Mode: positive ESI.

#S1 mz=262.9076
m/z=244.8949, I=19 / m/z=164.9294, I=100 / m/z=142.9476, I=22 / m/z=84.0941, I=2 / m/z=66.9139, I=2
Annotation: Reads as inorganic or metal-containing ion.

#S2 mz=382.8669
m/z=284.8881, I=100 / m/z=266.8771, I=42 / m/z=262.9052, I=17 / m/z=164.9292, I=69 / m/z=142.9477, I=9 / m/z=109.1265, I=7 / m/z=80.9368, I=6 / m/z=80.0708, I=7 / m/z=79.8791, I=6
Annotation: Reads as inorganic or metal-containing ion.

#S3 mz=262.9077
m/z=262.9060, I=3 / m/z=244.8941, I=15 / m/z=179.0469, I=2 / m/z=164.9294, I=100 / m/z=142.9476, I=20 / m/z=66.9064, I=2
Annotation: Reads as inorganic or metal-containing ion.

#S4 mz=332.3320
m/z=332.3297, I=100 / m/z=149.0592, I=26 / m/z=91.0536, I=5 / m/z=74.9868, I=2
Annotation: Composition C23H42N+; not identified further. A better scan would help confirm this.

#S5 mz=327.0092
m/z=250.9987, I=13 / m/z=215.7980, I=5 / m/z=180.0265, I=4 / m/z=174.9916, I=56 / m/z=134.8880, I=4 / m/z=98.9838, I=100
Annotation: Best ion formula, uncertain: C9H19Cl3O4P+.
Possible structures for C9H18Cl3O4P [M+H]+ (probability): Tris(2-chloropropyl) phosphate, CC(Cl)COP(=O)(OCC(C)Cl)OCC(C)Cl (0.39); Tris(1-chloro-2-propyl)phosphate, CC(CCl)OP(=O)(OC(C)CCl)OC(C)CCl (0.17); bis(1-chloropropan-2-yl) 2-chloropropyl phosphate, CC(Cl)COP(=O)(OC(C)CCl)OC(C)CCl (0.06); 1-chloropropan-2-yl bis(2-chloropropyl) phosphate, CC(Cl)COP(=O)(OCC(C)Cl)OC(C)CCl (0.04); Tris(3-chloropropyl) phosphate, O=P(OCCCCl)(OCCCCl)OCCCCl (0.04); none of these (0.30)

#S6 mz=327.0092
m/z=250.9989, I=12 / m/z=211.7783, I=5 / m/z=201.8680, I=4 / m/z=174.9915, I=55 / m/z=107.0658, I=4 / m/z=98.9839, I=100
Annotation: Best ion formula, uncertain: C9H19Cl3O4P+.
Possible structures for C9H18Cl3O4P [M+H]+ (probability): Tris(2-chloropropyl) phosphate, CC(Cl)COP(=O)(OCC(C)Cl)OCC(C)Cl (0.39); Tris(1-chloro-2-propyl)phosphate, CC(CCl)OP(=O)(OC(C)CCl)OC(C)CCl (0.17); bis(1-chloropropan-2-yl) 2-chloropropyl phosphate, CC(Cl)COP(=O)(OC(C)CCl)OC(C)CCl (0.06); 1-chloropropan-2-yl bis(2-chloropropyl) phosphate, CC(Cl)COP(=O)(OCC(C)Cl)OC(C)CCl (0.04); Tris(3-chloropropyl) phosphate, O=P(OCCCCl)(OCCCCl)OCCCCl (0.04); none of these (0.30)

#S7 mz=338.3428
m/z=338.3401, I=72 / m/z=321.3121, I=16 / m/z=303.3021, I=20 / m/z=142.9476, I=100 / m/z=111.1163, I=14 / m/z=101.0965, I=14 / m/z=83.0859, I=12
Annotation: Best ion formula, uncertain: C22H44NO+.

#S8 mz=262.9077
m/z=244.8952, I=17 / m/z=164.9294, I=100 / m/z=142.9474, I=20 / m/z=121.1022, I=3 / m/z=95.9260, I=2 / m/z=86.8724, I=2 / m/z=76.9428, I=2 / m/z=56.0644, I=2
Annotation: Reads as inorganic or metal-containing ion.

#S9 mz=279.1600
m/z=223.0959, I=2 / m/z=205.0847, I=2 / m/z=167.0334, I=3 / m/z=164.9296, I=7 / m/z=149.0229, I=100 "C8H5O3+" / m/z=57.0700, I=20 "C4H9+"
Annotation: Tentatively Dibutyl phthalate, CCCCOC(=O)c1ccccc1C(=O)OCCCC or a related isomer (C16H22O4, [M+H]+). Class: Benzene and substituted derivatives.
Possible structures for C16H22O4 [M+H]+ (probability): Dibutyl phthalate, CCCCOC(=O)c1ccccc1C(=O)OCCCC (0.55); Diisobutyl phthalate, CC(C)COC(=O)c1ccccc1C(=O)OCC(C)C (0.11); none of these (0.34)

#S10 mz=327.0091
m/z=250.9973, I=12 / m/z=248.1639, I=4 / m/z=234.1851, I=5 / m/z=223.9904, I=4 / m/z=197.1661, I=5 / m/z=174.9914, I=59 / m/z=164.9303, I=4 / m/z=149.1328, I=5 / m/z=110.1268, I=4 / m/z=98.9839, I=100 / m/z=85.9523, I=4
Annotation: Best ion formula, uncertain: C9H19Cl3O4P+.
Possible structures for C9H18Cl3O4P [M+H]+ (probability): Tris(2-chloropropyl) phosphate, CC(Cl)COP(=O)(OCC(C)Cl)OCC(C)Cl (0.38); Tris(1-chloro-2-propyl)phosphate, CC(CCl)OP(=O)(OC(C)CCl)OC(C)CCl (0.17); bis(1-chloropropan-2-yl) 2-chloropropyl phosphate, CC(Cl)COP(=O)(OC(C)CCl)OC(C)CCl (0.06); 1-chloropropan-2-yl bis(2-chloropropyl) phosphate, CC(Cl)COP(=O)(OCC(C)Cl)OC(C)CCl (0.04); Tris(3-chloropropyl) phosphate, O=P(OCCCCl)(OCCCCl)OCCCCl (0.04); none of these (0.31)

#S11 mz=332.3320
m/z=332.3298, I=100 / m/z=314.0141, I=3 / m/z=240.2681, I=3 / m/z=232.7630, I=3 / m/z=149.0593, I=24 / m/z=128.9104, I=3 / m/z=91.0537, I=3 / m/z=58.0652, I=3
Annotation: Composition C23H42N+; not identified further.

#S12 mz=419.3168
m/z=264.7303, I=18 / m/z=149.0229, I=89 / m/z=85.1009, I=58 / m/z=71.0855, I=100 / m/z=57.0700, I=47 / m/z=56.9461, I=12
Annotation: Tentative formulas, best first: C26H43O4+ (score 0.30, explains 82%).

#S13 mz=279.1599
m/z=223.0957, I=1 / m/z=205.0863, I=2 / m/z=167.0336, I=2 / m/z=164.9295, I=6 / m/z=149.0229, I=100 "C8H5O3+" / m/z=57.0700, I=20 "C4H9+"
Annotation: Tentatively Dibutyl phthalate, CCCCOC(=O)c1ccccc1C(=O)OCCCC or a related isomer (C16H22O4, [M+H]+). Class: Benzene and substituted derivatives.
Possible structures for C16H22O4 [M+H]+ (probability): Dibutyl phthalate, CCCCOC(=O)c1ccccc1C(=O)OCCCC (0.55); Diisobutyl phthalate, CC(C)COC(=O)c1ccccc1C(=O)OCC(C)C (0.11); none of these (0.34)

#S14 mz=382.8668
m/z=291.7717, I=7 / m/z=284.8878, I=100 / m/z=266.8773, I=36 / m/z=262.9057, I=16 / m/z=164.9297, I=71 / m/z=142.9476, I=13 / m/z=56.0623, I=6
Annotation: Reads as inorganic or metal-containing ion.

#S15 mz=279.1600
m/z=232.9169, I=2 / m/z=205.0852, I=2 / m/z=167.0331, I=3 / m/z=164.9294, I=19 / m/z=149.0228, I=100 "C8H5O3+" / m/z=57.0700, I=20 "C4H9+"
Annotation: Tentatively Dibutyl phthalate, CCCCOC(=O)c1ccccc1C(=O)OCCCC or a related isomer (C16H22O4, [M+H]+). Class: Benzene and substituted derivatives.
Possible structures for C16H22O4 [M+H]+ (probability): Dibutyl phthalate, CCCCOC(=O)c1ccccc1C(=O)OCCCC (0.54); Diisobutyl phthalate, CC(C)COC(=O)c1ccccc1C(=O)OCC(C)C (0.11); none of these (0.35)

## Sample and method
Sample origin: Homo sapiens
Mass spectrometer: Thermo Q Exactive Orbitrap
Genotype: empty vector control
Material: prostate cancer cells
Strain: CWR22res
Extract: butanol-methanol 1:1
Sample: chromatography: Reversed phase; Acquity CSH C18 (100 x 2.1mm, 1.7um); condition: CWR22res_EV
Project: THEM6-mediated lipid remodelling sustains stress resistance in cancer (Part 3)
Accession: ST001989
